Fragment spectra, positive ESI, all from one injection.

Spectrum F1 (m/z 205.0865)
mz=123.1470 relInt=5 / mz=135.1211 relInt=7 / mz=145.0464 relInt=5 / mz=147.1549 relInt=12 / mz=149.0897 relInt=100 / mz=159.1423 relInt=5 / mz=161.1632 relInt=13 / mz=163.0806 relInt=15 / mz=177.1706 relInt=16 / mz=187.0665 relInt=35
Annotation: Tentative composition C12H13O3+. A better scan would help confirm this. Some main peaks are unassigned, so the spectrum may be mixed. It comes off at 12.9 min.

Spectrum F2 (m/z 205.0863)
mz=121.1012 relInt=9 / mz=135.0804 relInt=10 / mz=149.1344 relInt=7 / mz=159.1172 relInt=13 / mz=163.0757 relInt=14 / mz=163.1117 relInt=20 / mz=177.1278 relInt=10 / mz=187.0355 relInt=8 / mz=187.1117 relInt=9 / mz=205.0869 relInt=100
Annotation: Tentative composition C12H13O3+. A better scan would help confirm this. It comes off at 12.3 min.

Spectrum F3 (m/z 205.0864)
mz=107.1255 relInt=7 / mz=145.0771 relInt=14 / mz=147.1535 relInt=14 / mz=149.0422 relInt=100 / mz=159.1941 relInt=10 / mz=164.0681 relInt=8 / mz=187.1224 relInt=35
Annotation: Tentative composition C12H13O3+. A better scan would help confirm this. Some main peaks are unassigned, so the spectrum may be mixed. It comes off at 13.3 min.

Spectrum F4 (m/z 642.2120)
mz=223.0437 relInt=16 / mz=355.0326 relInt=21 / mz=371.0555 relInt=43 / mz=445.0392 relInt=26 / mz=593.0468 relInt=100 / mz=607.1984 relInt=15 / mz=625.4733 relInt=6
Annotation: Likely siloxane background ion. A better scan would help confirm this. Confidence 0.93. It comes off at 13.0 min.

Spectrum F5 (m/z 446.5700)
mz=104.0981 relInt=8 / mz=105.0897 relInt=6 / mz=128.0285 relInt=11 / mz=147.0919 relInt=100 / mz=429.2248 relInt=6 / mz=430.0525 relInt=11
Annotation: Likely siloxane background ion. A better scan would help confirm this. Confidence 0.93. It comes off at 11.8 min.

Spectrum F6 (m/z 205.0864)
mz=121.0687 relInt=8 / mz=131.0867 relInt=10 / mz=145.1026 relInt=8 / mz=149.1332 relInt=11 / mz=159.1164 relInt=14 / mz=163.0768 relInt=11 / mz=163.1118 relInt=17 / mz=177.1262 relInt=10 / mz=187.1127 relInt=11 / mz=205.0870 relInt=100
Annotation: Tentative composition C12H13O3+. A better scan would help confirm this. It comes off at 12.6 min.

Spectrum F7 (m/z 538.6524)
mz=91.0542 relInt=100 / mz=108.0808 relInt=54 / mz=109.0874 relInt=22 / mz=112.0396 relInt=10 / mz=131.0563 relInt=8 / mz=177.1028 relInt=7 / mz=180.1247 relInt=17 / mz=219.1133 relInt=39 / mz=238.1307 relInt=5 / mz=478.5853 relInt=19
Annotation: By mass alone: 112.0396 C5H6NO2+, 108.0808 C7H10N+, 91.0542 C7H7+. Commonly read as 91.0542 (benzyl or tropylium), though other structures fit. It comes off at 12.3 min.

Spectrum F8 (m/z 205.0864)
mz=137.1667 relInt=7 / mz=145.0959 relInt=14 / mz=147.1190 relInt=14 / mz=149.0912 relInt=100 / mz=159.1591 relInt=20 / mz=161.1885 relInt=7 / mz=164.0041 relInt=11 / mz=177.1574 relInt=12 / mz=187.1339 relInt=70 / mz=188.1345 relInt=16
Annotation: Tentative composition C12H13O3+. A better scan would help confirm this. Some main peaks are unassigned, so the spectrum may be mixed. It comes off at 12.6 min.

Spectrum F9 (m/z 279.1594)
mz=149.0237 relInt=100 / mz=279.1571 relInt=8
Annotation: Tentatively Dibutyl phthalate, CCCCOC(=O)c1ccccc1C(=O)OCCCC or a related isomer (C16H22O4, [M+H]+). Class: Benzene and substituted derivatives. Confidence 0.52. It comes off at 11.9 min.
Assigned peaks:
- 149.0237: C8H5O3+ (loss of C8H18O)
- 279.1571: precursor
Chance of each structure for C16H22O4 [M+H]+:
- Dibutyl phthalate, CCCCOC(=O)c1ccccc1C(=O)OCCCC, p=52%
- Diisobutyl phthalate, CC(C)COC(=O)c1ccccc1C(=O)OCC(C)C, p=7%
- Octyl hydrogen phthalate, CCCCCCCCOC(=O)c1ccccc1C(=O)O, p=5%
- other, p=36%

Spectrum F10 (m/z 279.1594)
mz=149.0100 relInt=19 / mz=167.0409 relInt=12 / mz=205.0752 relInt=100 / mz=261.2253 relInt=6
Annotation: The ion is C16H23O4+. A better scan would help confirm this. Some main peaks are unassigned, so the spectrum may be mixed. It comes off at 11.9 min.

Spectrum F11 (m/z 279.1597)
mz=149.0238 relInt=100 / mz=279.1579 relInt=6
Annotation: Likely formula C16H22O4 ([M+H]+, ion C16H23O4+). Class: Benzene and substituted derivatives. Confidence 0.78. It comes off at 12.7 min.
Assigned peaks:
- 149.0238: C8H5O3+ (loss of C8H18O)
- 279.1579: precursor
Chance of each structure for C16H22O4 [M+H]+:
- Dibutyl phthalate, CCCCOC(=O)c1ccccc1C(=O)OCCCC, p=30%
- Octyl hydrogen phthalate, CCCCCCCCOC(=O)c1ccccc1C(=O)O, p=7%
- Diisobutyl phthalate, CC(C)COC(=O)c1ccccc1C(=O)OCC(C)C, p=6%
- other, p=57%

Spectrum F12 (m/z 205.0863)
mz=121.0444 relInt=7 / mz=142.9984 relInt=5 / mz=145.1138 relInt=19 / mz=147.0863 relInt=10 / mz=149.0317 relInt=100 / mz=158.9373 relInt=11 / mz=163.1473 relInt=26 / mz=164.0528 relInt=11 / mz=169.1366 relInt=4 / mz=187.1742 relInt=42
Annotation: The ion is C12H13O3+. A better scan would help confirm this. Some main peaks are unassigned, so the spectrum may be mixed. It comes off at 12.3 min.

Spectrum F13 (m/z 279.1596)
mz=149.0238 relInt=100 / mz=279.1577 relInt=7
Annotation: Likely formula C16H22O4 ([M+H]+, ion C16H23O4+). Confidence 0.82. It comes off at 12.9 min.
Assigned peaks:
- 149.0238: C8H5O3+ (loss of C8H18O)
- 279.1577: precursor
Chance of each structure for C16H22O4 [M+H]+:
- Dibutyl phthalate, CCCCOC(=O)c1ccccc1C(=O)OCCCC, p=30%
- Octyl hydrogen phthalate, CCCCCCCCOC(=O)c1ccccc1C(=O)O, p=7%
- Diisobutyl phthalate, CC(C)COC(=O)c1ccccc1C(=O)OCC(C)C, p=7%
- other, p=56%

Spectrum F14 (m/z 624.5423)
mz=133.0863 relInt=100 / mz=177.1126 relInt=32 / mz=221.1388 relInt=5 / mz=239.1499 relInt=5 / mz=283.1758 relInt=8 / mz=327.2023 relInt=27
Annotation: Tentative composition C34H74NO8+. Confidence 0.52. It comes off at 12.6 min.
Assigned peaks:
- 239.1499: C10H23O6+
- 283.1758: C12H27O7+
- 327.2023: C14H31O8+
Chance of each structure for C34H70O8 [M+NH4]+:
- CCCCCCCCCCOCCOCCOCCOCCOCCOCCOCCOCCCCCCCCCC, p=29%
- other, p=71%

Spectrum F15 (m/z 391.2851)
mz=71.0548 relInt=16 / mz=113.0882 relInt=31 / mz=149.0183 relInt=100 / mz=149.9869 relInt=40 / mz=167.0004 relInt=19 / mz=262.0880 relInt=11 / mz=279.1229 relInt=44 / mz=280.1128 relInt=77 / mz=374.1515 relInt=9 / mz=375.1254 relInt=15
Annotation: Tentative composition C24H39O4+. A better scan would help confirm this. Some main peaks are unassigned, so the spectrum may be mixed. It comes off at 12.6 min.

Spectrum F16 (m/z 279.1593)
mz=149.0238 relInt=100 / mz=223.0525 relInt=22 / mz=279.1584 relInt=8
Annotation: Tentatively Dibutyl phthalate, CCCCOC(=O)c1ccccc1C(=O)OCCCC or a related isomer (C16H22O4, [M+H]+). Class: Benzene and substituted derivatives. Confidence 0.52. It comes off at 12.0 min.
Assigned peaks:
- 149.0238: C8H5O3+ (loss of C8H18O)
- 279.1584: precursor
Chance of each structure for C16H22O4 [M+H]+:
- Dibutyl phthalate, CCCCOC(=O)c1ccccc1C(=O)OCCCC, p=52%
- Diisobutyl phthalate, CC(C)COC(=O)c1ccccc1C(=O)OCC(C)C, p=9%
- Octyl hydrogen phthalate, CCCCCCCCOC(=O)c1ccccc1C(=O)O, p=4%
- other, p=35%

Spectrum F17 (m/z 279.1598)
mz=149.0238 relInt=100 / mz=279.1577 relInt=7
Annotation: Likely formula C16H22O4 ([M+H]+, ion C16H23O4+). Class: Benzene and substituted derivatives. Confidence 0.78. It comes off at 12.5 min.
Assigned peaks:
- 149.0238: C8H5O3+ (loss of C8H18O)
- 279.1577: precursor
Chance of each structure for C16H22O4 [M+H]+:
- Dibutyl phthalate, CCCCOC(=O)c1ccccc1C(=O)OCCCC, p=30%
- Octyl hydrogen phthalate, CCCCCCCCOC(=O)c1ccccc1C(=O)O, p=7%
- Diisobutyl phthalate, CC(C)COC(=O)c1ccccc1C(=O)OCC(C)C, p=6%
- other, p=57%

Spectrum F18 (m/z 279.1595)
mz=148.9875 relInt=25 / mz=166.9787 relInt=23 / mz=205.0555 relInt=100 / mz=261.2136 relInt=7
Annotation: The ion is C16H23O4+. A better scan would help confirm this. Some main peaks are unassigned, so the spectrum may be mixed. It comes off at 11.7 min.

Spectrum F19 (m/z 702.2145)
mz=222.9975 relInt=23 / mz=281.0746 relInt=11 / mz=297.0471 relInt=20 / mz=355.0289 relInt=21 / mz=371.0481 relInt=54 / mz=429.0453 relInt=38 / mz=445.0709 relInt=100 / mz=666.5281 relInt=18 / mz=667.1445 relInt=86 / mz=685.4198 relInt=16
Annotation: Likely siloxane background ion. A better scan would help confirm this. Confidence 0.93. It comes off at 11.9 min.

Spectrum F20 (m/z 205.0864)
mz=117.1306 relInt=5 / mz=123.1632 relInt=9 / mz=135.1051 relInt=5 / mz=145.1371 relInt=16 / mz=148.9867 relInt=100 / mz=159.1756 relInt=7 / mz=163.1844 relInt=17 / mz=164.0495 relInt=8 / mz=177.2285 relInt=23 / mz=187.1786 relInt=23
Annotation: Tentative composition C12H13O3+. A better scan would help confirm this. Some main peaks are unassigned, so the spectrum may be mixed. It comes off at 13.4 min.

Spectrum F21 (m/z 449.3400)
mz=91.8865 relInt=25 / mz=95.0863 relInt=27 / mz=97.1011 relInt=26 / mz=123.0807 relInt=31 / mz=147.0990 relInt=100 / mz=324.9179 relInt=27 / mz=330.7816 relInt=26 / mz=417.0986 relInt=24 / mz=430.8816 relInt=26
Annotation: Tentative composition C26H45N2O4+. A better scan would help confirm this. It comes off at 12.8 min.

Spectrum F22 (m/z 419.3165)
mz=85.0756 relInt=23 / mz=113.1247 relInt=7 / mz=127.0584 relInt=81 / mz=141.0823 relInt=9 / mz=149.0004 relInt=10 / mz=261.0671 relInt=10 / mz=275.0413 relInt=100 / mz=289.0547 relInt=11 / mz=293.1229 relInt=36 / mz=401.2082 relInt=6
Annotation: Tentative composition C26H43O4+. A better scan would help confirm this. Some main peaks are unassigned, so the spectrum may be mixed. It comes off at 13.3 min.

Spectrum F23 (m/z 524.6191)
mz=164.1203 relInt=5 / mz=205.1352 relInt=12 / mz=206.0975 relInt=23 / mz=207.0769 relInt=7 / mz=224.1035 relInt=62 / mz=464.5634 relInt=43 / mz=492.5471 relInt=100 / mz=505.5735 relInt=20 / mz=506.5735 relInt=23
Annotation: Likely inorganic or metal-containing ion. A better scan would help confirm this. Confidence 0.78. It comes off at 11.8 min.

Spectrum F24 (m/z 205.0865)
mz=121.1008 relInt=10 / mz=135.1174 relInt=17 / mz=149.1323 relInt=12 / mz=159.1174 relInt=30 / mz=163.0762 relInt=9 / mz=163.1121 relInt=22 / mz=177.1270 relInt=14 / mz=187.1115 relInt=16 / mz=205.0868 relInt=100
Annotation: Tentative composition C12H13O3+. A better scan would help confirm this. It comes off at 12.9 min.

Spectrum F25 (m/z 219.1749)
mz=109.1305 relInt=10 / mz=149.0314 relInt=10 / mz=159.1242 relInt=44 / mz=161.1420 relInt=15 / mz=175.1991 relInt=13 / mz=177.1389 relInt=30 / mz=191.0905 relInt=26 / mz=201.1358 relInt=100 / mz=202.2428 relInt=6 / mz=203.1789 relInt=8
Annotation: Tentative composition C15H23O+. A better scan would help confirm this. Some main peaks are unassigned, so the spectrum may be mixed. It comes off at 12.6 min.

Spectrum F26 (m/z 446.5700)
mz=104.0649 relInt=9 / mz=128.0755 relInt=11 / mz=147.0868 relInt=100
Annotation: Likely siloxane background ion. A better scan would help confirm this. Confidence 0.93. It comes off at 11.7 min.

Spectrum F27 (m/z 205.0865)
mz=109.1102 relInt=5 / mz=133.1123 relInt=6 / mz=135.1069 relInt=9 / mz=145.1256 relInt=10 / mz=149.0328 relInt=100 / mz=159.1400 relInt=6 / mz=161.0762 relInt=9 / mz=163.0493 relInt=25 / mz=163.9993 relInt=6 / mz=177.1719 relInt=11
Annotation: Tentative composition C12H13O3+. A better scan would help confirm this. Some main peaks are unassigned, so the spectrum may be mixed. It comes off at 12.7 min.

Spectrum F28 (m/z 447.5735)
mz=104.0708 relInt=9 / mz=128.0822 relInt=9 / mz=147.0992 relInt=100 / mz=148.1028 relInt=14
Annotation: By mass alone: 128.0822 C5H10N3O+, 104.0708 C4H10NO2+. It comes off at 11.8 min.

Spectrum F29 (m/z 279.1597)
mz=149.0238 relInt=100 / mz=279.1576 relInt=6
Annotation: Likely formula C16H22O4 ([M+H]+, ion C16H23O4+). Confidence 0.83. It comes off at 13.4 min.
Assigned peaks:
- 149.0238: C8H5O3+ (loss of C8H18O)
- 279.1576: precursor
Chance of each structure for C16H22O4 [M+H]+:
- Dibutyl phthalate, CCCCOC(=O)c1ccccc1C(=O)OCCCC, p=30%
- Octyl hydrogen phthalate, CCCCCCCCOC(=O)c1ccccc1C(=O)O, p=5%
- Diisobutyl phthalate, CC(C)COC(=O)c1ccccc1C(=O)OCC(C)C, p=5%
- other, p=60%

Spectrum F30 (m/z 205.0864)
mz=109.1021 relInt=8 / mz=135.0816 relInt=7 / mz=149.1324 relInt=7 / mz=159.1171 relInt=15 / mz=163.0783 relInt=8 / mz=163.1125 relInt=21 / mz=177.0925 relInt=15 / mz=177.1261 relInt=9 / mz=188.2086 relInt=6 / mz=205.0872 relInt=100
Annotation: Tentative composition C12H13O3+. A better scan would help confirm this. It comes off at 13.4 min.

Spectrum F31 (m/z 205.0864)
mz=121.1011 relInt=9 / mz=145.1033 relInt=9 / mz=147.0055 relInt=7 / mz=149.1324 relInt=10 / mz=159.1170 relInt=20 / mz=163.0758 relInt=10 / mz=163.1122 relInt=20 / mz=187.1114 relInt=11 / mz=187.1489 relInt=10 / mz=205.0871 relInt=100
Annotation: Tentative composition C12H13O3+. A better scan would help confirm this. It comes off at 13.3 min.

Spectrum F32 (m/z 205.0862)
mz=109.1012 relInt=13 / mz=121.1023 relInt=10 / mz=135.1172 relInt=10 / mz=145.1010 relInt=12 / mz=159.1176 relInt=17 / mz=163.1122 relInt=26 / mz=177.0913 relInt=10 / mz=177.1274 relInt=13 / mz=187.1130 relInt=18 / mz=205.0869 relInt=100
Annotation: Tentative composition C12H13O3+. A better scan would help confirm this. It comes off at 13.1 min.

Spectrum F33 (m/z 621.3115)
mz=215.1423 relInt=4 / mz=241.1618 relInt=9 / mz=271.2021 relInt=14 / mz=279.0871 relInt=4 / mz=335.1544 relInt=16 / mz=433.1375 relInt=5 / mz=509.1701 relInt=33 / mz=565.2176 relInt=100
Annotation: The ion is C33H51O7P2+. A better scan would help confirm this. Some main peaks are unassigned, so the spectrum may be mixed. It comes off at 12.1 min.

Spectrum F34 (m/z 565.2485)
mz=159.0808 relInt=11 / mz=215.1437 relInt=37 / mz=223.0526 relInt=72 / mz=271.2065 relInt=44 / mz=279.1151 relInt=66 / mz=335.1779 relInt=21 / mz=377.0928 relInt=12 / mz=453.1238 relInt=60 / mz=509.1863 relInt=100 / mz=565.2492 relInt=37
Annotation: Tentative composition C29H43O7P2+. Confidence 0.58. It comes off at 12.1 min.
Assigned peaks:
- 159.0808: C11H11O+
- 215.1437: C15H19O+
- 223.0526: C11H12O3P+
- 271.2065: C19H27O+
- 279.1151: C15H20O3P+
- 335.1779: C19H28O3P+
- 377.0928: C15H23O7P2+ (loss of C14H20)
- 453.1238: C21H27O7P2+ (loss of C8H16)
- 509.1863: C25H35O7P2+ (loss of C4H8)
- 565.2492: precursor

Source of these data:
Acquired on: LTQ Velos ETD
Method: LC-MS/MS lipidomics, positive mode
Run type: pooled QC
Project: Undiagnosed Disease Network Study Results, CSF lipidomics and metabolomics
